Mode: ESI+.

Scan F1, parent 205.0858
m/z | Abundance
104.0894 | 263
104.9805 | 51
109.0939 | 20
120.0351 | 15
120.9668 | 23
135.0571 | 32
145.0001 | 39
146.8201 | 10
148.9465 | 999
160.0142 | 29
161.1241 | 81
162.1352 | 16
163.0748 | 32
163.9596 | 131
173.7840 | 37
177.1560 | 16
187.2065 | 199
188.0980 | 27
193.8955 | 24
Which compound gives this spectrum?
Best ion formula, uncertain: C12H13O3+. This scan alone may not settle the call. Some main peaks are unassigned, so the spectrum may be mixed. tR 1818 s.

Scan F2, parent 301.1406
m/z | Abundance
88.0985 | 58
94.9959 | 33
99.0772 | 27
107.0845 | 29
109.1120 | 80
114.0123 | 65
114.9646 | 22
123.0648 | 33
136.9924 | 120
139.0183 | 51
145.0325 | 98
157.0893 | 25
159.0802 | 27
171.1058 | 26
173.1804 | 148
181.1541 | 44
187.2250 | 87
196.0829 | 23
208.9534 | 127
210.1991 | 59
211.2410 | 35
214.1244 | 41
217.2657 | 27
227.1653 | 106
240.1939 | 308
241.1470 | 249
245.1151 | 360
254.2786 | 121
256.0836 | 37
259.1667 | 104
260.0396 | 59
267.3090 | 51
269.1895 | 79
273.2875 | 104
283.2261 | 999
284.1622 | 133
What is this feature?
Best ion formula, uncertain: C16H22NaO4+. Some main peaks are unassigned, so the spectrum may be mixed. tR 1821 s.

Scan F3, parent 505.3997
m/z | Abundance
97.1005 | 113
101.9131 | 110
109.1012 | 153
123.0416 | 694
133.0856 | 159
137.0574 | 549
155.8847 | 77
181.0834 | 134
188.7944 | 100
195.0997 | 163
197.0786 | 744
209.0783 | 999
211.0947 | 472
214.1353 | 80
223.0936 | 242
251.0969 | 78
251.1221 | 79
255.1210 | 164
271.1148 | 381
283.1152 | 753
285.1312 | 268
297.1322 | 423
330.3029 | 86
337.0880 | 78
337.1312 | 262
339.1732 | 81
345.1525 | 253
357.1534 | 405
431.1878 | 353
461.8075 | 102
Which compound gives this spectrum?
Best ion formula, uncertain: C30H53N2O4+. This scan alone may not settle the call. Some main peaks are unassigned, so the spectrum may be mixed. tR 1822 s.

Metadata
Instrument: LTQ Velos ETD
Preparation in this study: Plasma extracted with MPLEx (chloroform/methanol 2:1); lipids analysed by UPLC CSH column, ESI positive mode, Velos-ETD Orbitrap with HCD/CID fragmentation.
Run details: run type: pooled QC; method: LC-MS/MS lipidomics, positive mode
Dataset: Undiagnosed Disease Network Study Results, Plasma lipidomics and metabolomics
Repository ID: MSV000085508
